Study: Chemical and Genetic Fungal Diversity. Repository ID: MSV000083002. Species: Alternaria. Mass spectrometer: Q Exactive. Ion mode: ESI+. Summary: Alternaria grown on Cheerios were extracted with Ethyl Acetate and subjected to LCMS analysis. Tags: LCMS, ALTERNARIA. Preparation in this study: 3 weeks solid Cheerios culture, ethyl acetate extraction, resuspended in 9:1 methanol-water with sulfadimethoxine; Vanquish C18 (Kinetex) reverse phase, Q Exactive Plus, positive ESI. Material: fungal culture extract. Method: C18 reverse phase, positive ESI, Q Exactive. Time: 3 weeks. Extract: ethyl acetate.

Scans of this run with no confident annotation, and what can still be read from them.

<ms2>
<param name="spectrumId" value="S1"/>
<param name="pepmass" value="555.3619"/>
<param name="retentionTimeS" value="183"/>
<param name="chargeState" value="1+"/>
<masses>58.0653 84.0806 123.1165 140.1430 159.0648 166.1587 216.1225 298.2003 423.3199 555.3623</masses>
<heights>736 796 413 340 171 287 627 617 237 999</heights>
<annotation>"C3H8N+" "C5H10N+" "C9H15+" "C9H18N+" "C7H11O4+" "C11H20N+" "C10H18NO4+" "C16H28NO4+" "C24H43N2O4+" "C29H51N2O8+ precursor"</annotation>
</ms2>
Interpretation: C29H51N2O8+; most likely C29H50N2O8 as [M+H]+. No structure assigned. (p = 0.90)

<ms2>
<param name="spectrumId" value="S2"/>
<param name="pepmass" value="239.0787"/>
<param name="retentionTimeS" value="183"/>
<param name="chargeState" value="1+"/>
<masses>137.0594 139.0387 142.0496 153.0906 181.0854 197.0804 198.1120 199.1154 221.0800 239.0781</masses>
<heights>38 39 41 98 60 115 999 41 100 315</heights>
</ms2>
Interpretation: Tentative composition C12H12N2NaO2+. Another ion of the same compound would help confirm this. Some main peaks are unassigned, so the spectrum may be mixed.

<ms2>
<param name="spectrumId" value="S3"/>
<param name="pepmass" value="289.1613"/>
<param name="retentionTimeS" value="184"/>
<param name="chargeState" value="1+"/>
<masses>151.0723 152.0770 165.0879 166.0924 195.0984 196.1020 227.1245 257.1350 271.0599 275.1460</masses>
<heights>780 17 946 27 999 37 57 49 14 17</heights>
<annotation>"" "" "" "" "C7H11N6O+" "" "C8H15N6O2+" "C9H17N6O3+" "" ""</annotation>
</ms2>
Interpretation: Tentatively COCN(CO)c1nc(N)nc(N(COC)COC)n1 (C10H20N6O4, [M+H]+). (p = 0.50).
Possible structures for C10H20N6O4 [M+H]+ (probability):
COCN(CO)c1nc(N)nc(N(COC)COC)n1 50%
COCNc1nc(NCOC)nc(N(CO)COC)n1 13%
other 37%

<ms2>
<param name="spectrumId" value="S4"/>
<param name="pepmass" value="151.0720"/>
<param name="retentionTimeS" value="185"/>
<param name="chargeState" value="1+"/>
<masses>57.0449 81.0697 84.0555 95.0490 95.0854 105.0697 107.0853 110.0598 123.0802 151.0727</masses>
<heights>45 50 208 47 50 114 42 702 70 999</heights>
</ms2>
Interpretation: Low-mass fragments fit 110.0598 C6H8NO+, 95.0854 C7H11+, 95.0490 C6H7O+, 84.0555 C3H6N3+, 81.0697 C6H9+, 57.0449 C2H5N2+.

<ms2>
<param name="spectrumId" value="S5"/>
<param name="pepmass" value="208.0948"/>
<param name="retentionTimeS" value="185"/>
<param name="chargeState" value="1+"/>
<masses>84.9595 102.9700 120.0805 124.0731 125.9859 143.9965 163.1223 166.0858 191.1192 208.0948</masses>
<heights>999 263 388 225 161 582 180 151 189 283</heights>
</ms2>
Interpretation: Low-mass fragments fit 120.0805 C8H10N+. Often a marker: 120.0805 (phenylalanine immonium); isomers are possible.

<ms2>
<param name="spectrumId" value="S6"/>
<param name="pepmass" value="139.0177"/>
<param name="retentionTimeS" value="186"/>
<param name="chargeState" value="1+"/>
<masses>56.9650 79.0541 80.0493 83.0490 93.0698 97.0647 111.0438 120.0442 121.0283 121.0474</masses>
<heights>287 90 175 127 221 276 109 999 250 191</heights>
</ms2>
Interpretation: Unknown.

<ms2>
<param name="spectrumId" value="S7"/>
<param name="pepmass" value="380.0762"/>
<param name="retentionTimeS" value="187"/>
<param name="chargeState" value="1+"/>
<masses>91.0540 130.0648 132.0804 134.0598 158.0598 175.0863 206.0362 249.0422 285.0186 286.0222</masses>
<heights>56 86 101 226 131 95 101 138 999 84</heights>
<annotation>"C7H7+" "C9H8N+" "C9H10N+" "C8H8NO+" "C10H8NO+" "C10H11N2O+" "C11H9ClNO+" "C12H10ClN2O2+" "C12H11Cl2N2O2+" ""</annotation>
</ms2>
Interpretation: C14H20Cl2N3O5+; most likely C14H16Cl2N2O5 as [M+NH4]+. No structure assigned. (p = 0.77).
Possible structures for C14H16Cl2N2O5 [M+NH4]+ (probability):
CC(=O)OCC(NC(=O)C(Cl)Cl)C(O)c1ccc(C(N)=O)cc1 (in silico) 13%
CC(=O)OCC(NC(=O)C(Cl)Cl)C(O)c1ccc(NC=O)cc1 (in silico) 3%
other 84%

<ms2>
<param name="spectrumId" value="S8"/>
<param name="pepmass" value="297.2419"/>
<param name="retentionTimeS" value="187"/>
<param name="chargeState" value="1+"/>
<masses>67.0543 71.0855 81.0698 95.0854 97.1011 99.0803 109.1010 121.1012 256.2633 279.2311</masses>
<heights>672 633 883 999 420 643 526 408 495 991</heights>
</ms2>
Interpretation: Losses from the precursor: H2O to 279.2311. Low-mass fragments fit 121.1012 C9H13+, 109.1010 C8H13+, 99.0803 C6H11O+, 97.1011 C7H13+, 95.0854 C7H11+, 81.0698 C6H9+, 71.0855 C5H11+, 67.0543 C5H7+.

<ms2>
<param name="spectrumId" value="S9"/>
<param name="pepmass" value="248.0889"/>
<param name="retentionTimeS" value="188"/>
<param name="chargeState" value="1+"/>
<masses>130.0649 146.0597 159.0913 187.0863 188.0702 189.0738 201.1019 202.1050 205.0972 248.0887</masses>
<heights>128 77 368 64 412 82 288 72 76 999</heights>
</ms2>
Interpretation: Tentative composition C11H15NNaO4+. This scan alone may not settle the call.

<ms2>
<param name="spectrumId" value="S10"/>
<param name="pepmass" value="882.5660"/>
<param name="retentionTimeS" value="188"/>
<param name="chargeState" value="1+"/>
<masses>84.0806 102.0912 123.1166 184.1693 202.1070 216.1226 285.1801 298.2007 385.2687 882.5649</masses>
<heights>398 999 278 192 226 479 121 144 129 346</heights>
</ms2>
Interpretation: Low-mass fragments fit 123.1166 C9H15+, 102.0912 C5H12NO+, 84.0806 C5H10N+. Often a marker: 84.0806 (lysine or pipecolate immonium); isomers are possible.

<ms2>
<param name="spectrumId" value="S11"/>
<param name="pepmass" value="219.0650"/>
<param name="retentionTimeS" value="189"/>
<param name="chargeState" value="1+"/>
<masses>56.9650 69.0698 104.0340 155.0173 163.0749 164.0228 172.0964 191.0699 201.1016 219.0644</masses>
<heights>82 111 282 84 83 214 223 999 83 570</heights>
<annotation>"" "" "" "" "C10H11O2+" "" "" "C11H11O3+" "" "C12H11O4+ precursor"</annotation>
</ms2>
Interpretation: Tentative composition C12H11O4+. (p = 0.78)

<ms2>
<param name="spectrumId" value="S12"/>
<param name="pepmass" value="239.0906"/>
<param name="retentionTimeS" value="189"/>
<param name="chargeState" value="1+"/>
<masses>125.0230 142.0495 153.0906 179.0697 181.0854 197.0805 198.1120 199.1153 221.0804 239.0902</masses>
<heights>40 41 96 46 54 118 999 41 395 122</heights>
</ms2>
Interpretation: C12H15O5+; most likely C12H14O5 as [M+H]+. No structure assigned. Some main peaks are unassigned, so the spectrum may be mixed.

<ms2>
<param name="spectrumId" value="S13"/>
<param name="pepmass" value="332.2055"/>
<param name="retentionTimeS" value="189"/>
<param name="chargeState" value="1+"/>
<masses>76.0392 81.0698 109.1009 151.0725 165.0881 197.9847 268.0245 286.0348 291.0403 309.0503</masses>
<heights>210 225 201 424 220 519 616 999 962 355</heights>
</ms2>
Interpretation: Tentative composition C16H30NO6+. This scan alone may not settle the call. Some main peaks are unassigned, so the spectrum may be mixed.

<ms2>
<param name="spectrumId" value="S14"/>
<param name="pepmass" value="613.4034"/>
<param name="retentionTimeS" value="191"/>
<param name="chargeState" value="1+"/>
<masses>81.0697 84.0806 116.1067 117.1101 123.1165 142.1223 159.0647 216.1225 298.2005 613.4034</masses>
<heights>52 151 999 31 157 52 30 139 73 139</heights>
<annotation>"C6H9+" "C5H10N+" "C6H14NO+" "" "C9H15+" "C8H16NO+" "" "C10H18NO4+" "C16H28NO4+" "C32H57N2O9+ precursor"</annotation>
</ms2>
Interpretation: Tentative composition C32H57N2O9+. (p = 0.78)

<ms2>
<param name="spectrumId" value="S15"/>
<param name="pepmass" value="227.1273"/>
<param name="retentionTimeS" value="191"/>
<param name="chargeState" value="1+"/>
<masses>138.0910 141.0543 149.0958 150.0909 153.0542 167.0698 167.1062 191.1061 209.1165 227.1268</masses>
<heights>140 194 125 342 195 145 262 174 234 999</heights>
<annotation>"" "C7H9O3+" "C10H13O+" "" "C8H9O3+" "C9H11O3+" "C10H15O2+" "C12H15O2+" "C12H17O3+" "C12H19O4+ precursor"</annotation>
</ms2>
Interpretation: C12H19O4+; most likely C12H18O4 as [M+H]+. No structure assigned. (p = 0.95)

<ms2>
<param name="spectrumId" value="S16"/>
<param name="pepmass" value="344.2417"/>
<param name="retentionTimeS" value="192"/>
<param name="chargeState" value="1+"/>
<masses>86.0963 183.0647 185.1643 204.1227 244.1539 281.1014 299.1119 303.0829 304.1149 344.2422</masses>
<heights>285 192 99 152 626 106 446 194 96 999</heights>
<annotation>"C5H12N+" "C9H11O4+" "" "C9H18NO4+" "C12H22NO4+" "" "" "" "" "C18H34NO5+ precursor"</annotation>
</ms2>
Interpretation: C18H34NO5+; most likely C18H33NO5 as [M+H]+. No structure assigned. Likely class: Fatty Acyls. This scan alone may not settle the call. (p = 0.87)

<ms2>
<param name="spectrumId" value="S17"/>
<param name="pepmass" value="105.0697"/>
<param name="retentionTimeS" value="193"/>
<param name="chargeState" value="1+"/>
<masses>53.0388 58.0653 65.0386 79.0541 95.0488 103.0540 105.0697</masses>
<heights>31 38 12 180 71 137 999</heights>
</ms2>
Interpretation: The ion is C8H9+.

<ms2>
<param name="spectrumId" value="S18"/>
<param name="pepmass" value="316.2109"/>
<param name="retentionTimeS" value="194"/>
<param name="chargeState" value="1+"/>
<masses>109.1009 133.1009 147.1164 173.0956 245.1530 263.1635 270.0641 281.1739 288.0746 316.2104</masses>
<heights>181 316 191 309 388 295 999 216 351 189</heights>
<annotation>"C8H13+" "C10H13+" "C11H15+" "C12H13O+" "C16H21O2+" "C16H23O3+" "" "C16H25O4+" "" "C16H30NO5+ precursor"</annotation>
</ms2>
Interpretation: C16H30NO5+; most likely C16H26O5 as [M+NH4]+. No structure assigned. (p = 0.86)

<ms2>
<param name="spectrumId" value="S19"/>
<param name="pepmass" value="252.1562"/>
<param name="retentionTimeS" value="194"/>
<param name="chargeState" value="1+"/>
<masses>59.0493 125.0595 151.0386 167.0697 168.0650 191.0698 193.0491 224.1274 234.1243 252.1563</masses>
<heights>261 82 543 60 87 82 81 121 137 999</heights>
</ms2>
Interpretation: Tentative composition C12H23NNaO3+. This scan alone may not settle the call.

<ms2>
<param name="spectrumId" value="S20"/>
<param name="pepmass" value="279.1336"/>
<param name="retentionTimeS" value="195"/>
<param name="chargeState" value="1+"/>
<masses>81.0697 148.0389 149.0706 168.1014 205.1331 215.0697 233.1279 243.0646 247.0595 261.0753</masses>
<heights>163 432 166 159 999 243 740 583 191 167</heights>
<annotation>"C6H9+" "C8H6NO2+" "C8H9N2O+" "C9H14NO2+" "C12H17N2O+" "C13H11O3+" "C13H17N2O2+" "" "" ""</annotation>
</ms2>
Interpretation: Tentative composition C14H19N2O4+. (p = 0.69)

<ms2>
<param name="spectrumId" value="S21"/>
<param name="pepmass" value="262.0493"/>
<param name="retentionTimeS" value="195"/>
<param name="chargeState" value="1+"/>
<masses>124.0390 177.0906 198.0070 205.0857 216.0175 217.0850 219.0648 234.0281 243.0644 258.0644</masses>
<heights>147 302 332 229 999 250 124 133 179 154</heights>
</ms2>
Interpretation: Likely calcium adduct ion: CaC7H15N4O2Cl+. (p = 0.64)

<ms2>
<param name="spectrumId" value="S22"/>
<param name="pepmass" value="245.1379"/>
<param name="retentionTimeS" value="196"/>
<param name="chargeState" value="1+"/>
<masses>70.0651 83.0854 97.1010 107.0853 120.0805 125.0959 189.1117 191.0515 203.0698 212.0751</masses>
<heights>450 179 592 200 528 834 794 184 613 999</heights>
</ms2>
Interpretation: Losses from the precursor: C6H10O5 to 83.0854. Low-mass fragments fit 125.0959 C8H13O+, 120.0805 C8H10N+, 107.0853 C8H11+, 97.1010 C7H13+, 83.0854 C6H11+, 70.0651 C4H8N+. Often a marker: 120.0805 (phenylalanine immonium), 70.0651 (proline immonium); isomers are possible.

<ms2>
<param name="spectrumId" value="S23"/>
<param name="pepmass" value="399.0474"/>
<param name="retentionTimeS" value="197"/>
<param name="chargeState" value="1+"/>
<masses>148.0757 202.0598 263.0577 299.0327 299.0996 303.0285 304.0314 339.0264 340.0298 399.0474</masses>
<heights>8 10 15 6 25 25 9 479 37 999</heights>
<annotation>"" "" "" "" "C14H16N2NaO4+" "C12H13Cl2N2O3+" "" "C13H14Cl2N2NaO3+" "" "C15H18Cl2N2NaO5+ precursor"</annotation>
</ms2>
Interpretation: Tentative composition C15H18Cl2N2NaO5+. Another ion of the same compound would help confirm this. (p = 0.73)

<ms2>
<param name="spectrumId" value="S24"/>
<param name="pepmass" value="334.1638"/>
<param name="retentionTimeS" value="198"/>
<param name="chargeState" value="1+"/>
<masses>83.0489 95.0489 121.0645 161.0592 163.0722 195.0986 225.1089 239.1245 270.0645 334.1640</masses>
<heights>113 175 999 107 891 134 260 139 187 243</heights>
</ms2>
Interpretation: Tentative composition C18H24NO5+.

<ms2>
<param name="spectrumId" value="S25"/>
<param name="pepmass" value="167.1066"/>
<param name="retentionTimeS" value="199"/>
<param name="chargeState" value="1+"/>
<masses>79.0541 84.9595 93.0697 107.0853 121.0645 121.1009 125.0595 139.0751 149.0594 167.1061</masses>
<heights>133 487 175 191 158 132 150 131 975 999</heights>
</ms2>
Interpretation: C10H15O2+; most likely C10H14O2 as [M+H]+. No structure assigned.

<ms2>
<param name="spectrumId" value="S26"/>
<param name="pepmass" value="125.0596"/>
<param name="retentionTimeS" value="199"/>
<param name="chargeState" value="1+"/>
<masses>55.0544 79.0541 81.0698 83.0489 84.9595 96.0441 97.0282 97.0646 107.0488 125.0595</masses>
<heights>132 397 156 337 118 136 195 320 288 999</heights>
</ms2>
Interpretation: Losses from the precursor: H2O to 107.0488, CO to 97.0646, C2H2O to 83.0489, CH2O2 to 79.0541. Low-mass fragments fit 107.0488 C7H7O+, 97.0646 C6H9O+, 97.0282 C5H5O2+, 96.0441 C5H6NO+, 83.0489 C5H7O+, 81.0698 C6H9+, 79.0541 C6H7+, 55.0544 C4H7+.

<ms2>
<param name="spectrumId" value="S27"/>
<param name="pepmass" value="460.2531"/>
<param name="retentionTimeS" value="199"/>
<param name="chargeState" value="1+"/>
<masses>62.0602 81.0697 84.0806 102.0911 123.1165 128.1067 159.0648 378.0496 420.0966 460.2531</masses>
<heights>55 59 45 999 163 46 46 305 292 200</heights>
<annotation>"C2H8NO+" "C6H9+" "C5H10N+" "C5H12NO+" "C9H15+" "C7H14NO+" "C7H11O4+" "" "" "C22H38NO9+ precursor"</annotation>
</ms2>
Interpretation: C22H38NO9+; most likely C22H37NO9 as [M+H]+. No structure assigned. This scan alone may not settle the call. (p = 0.74).
Possible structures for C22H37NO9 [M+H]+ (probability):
COC(=O)CCC(=O)OCCOC(=O)CCC(=O)OCCN1C(C)(C)CC(O)CC1(C)C (in silico) 13%
other 87%

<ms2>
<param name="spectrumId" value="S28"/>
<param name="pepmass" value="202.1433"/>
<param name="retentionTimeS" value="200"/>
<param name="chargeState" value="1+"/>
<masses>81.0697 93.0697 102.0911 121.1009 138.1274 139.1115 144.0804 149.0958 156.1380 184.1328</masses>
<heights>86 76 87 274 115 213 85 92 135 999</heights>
<annotation>"C6H9+" "C7H9+" "C5H12NO+" "C9H13+" "C9H16N+" "C9H15O+" "" "C10H13O+" "C9H18NO+" "C10H18NO2+"</annotation>
</ms2>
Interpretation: Tentatively 10-amino-10-oxodecanoic acid, NC(=O)CCCCCCCCC(=O)O (C10H19NO3, [M+H]+). Likely class: Fatty Acyls. (p = 0.59).
Possible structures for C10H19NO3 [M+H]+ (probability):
10-amino-10-oxodecanoic acid, NC(=O)CCCCCCCCC(=O)O 59%
8-amino-3,6-dimethyl-8-oxooctanoic acid, CC(CCC(C)CC(=O)O)CC(N)=O 8%
other 33%

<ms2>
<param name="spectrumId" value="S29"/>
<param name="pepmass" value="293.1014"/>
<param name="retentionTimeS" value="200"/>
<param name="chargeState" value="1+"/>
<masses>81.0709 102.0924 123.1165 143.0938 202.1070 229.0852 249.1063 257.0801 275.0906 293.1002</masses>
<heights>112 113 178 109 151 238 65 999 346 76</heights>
<annotation>"" "" "" "" "" "C14H13O3+" "" "C15H13O4+" "C15H15O5+" "C15H17O6+ precursor"</annotation>
</ms2>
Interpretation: [M+H]+ of C15H16O6, probably Altenuene, COc1cc(O)c2c(c1)C1=CC(O)C(O)CC1(C)OC2=O. (p = 0.77).
Possible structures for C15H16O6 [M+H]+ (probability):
Altenuene, COc1cc(O)c2c(c1)C1=CC(O)C(O)CC1(C)OC2=O 77%
other 23%

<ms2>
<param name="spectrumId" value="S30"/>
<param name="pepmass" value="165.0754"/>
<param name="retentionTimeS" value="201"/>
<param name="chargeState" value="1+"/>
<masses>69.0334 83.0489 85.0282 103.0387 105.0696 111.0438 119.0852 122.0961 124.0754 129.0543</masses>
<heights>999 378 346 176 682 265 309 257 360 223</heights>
<annotation>"C4H5O+" "C5H7O+" "C4H5O2+" "C4H7O3+" "" "C6H7O2+" "" "" "" "C6H9O3+"</annotation>
</ms2>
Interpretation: C6H13O5+; most likely C6H12O5 as [M+H]+. No structure assigned. (p = 0.90).
Possible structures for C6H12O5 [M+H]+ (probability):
2-deoxyglucose, O=CCC(O)C(O)C(O)CO 15%
Rhamnose, CC(O)C(O)C(O)C(O)C=O 4%
2,4,5,6-tetrahydroxyhexanal, O=CC(O)CC(O)C(O)CO 4%
2-[(1R)-1,2-dihydroxyethyl]oxolane-3,4-diol, OCC(O)C1OCC(O)C1O 3%
other 74%

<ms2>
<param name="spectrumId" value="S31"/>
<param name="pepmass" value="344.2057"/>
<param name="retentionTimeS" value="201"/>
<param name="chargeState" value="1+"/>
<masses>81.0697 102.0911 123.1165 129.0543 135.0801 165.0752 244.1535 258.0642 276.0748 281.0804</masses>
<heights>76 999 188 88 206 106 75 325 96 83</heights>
<annotation>"C6H9+" "" "C9H15+" "C6H9O3+" "C9H11O+" "C6H13O5+" "C12H22NO4+" "" "" ""</annotation>
</ms2>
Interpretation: Tentative composition C17H30NO6+. (p = 0.73)

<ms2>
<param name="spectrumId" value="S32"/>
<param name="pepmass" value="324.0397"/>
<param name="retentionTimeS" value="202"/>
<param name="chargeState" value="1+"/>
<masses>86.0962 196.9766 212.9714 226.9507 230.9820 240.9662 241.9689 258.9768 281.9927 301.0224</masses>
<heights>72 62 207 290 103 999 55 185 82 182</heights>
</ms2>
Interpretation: Formula candidates: C12H16Cl2NO5+, score 0.18. Low-mass fragments fit 86.0962 C5H12N+.

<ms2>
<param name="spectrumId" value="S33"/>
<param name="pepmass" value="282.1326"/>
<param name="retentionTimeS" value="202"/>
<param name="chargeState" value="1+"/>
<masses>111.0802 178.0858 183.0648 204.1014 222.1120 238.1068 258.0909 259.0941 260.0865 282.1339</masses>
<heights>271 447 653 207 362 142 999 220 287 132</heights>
<annotation>"C7H11O+" "C10H12NO2+" "C9H11O4+" "C12H14NO2+" "C12H16NO3+" "C12H16NO4+" "" "" "" "C14H20NO5+ precursor"</annotation>
</ms2>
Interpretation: C14H20NO5+; most likely C14H19NO5 as [M+H]+. No structure assigned. (p = 0.93)

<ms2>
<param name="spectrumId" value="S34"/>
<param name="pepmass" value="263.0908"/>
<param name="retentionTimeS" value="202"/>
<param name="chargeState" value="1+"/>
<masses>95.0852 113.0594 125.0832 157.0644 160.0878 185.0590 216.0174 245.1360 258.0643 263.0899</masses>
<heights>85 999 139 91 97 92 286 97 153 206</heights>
<annotation>"C7H11+" "C6H9O2+" "" "C11H9O+" "" "C12H9O2+" "" "" "" "C14H15O5+ precursor"</annotation>
</ms2>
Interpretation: C14H15O5+; most likely C14H14O5 as [M+H]+. No structure assigned. This scan alone may not settle the call. (p = 0.75)
